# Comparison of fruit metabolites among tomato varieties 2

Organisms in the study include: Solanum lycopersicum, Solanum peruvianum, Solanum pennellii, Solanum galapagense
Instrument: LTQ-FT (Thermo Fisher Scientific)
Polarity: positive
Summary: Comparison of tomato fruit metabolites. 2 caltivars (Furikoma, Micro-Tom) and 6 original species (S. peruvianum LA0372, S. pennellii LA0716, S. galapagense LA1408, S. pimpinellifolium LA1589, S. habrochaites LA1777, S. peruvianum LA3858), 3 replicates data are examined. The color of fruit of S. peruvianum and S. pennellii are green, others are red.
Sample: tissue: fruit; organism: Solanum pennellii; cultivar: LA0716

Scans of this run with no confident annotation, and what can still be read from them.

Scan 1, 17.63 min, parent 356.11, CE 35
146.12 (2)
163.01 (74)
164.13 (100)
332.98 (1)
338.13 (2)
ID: Ion formula probably C16H19O9+. What was isolated is the M+1 isotope of that ion.

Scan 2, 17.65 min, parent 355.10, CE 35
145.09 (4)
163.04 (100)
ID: Likely Chlorogenic Acid, O=C(C=Cc1ccc(O)c(O)c1)OC1CC(O)(C(=O)O)CC(O)C1O or a close isomer (C16H18O9, [M+H]+). This scan alone may not settle the call.
Candidates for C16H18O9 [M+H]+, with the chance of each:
- 0.43 Chlorogenic Acid, O=C(C=Cc1ccc(O)c(O)c1)OC1CC(O)(C(=O)O)CC(O)C1O
- 0.10 Cryptochlorogenic acid, O=C(C=Cc1ccc(O)c(O)c1)OC1C(O)CC(O)(C(=O)O)CC1O
- 0.08 1-Caffeoylquinic acid, O=C(C=Cc1ccc(O)c(O)c1)OC1(C(=O)O)CC(O)C(O)C(O)C1
- 0.03 O=C(C=Cc1ccc(O)c(O)c1)OC1CC(O)C(C(=O)O)C(O)C1O
- 0.03 O=C(C=Cc1ccc(O)c(O)c1)OC(=O)C1(O)CC(O)C(O)C(O)C1
- 0.33 not listed

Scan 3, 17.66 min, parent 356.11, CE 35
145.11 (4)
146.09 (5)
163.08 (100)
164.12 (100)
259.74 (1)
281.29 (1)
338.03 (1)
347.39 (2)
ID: Composition C16H19O9+; not identified further. What was isolated is the M+1 isotope of that ion.

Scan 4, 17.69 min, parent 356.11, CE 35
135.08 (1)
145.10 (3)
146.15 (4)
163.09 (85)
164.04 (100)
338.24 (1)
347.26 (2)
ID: Composition C16H19O9+; not identified further. What was isolated is the M+1 isotope of that ion.

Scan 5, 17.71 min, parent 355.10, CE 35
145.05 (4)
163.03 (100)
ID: Composition C16H19O9+; not identified further. This scan alone may not settle the call.

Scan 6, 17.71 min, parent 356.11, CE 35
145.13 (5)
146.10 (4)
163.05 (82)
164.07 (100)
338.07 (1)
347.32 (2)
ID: Composition C16H19O9+; not identified further. What was isolated is the M+1 isotope of that ion.

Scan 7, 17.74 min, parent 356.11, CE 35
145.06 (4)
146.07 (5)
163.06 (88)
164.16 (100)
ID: Composition C16H19O9+; not identified further. What was isolated is the M+1 isotope of that ion.

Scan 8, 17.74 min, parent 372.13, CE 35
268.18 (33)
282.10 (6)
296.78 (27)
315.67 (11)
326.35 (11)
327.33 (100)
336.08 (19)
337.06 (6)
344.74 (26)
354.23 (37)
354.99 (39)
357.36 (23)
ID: Ion formula probably C16H22NO9+. This ion alone may not settle the call.

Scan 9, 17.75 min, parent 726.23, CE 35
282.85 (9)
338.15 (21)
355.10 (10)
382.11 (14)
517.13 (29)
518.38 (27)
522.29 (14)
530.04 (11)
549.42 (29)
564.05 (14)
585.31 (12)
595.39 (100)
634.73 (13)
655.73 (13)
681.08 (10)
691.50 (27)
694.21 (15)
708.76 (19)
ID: Ion formula probably C32H40NO18+. This ion alone may not settle the call.

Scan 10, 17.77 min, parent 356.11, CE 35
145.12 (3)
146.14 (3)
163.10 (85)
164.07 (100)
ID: Composition C16H19O9+; not identified further. What was isolated is the M+1 isotope of that ion.

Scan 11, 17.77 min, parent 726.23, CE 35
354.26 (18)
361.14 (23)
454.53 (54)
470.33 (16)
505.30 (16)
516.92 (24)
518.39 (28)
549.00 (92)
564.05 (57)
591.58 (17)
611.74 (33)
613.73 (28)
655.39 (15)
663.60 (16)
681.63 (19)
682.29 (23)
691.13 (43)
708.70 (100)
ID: Ion formula probably C32H40NO18+. This ion alone may not settle the call.

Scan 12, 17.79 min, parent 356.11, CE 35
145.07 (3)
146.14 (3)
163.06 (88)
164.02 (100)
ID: Composition C16H19O9+; not identified further. What was isolated is the M+1 isotope of that ion.

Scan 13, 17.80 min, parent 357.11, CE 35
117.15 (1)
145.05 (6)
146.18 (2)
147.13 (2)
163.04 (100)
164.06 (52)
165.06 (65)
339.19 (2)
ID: Ion formula probably C16H19O9+. What was isolated is the M+2 isotope of that ion. The spectrum may be mixed.

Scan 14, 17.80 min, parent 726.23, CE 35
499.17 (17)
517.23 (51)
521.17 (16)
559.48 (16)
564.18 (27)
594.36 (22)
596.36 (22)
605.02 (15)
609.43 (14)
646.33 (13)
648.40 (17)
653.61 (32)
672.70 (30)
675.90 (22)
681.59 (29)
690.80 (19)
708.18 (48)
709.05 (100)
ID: Ion formula probably C32H40NO18+. This ion alone may not settle the call.

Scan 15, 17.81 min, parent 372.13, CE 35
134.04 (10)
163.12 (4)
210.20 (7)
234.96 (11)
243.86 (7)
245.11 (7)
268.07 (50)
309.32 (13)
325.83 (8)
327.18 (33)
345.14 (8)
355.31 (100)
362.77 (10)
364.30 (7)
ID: Ion formula probably C16H22NO9+. This ion alone may not settle the call.
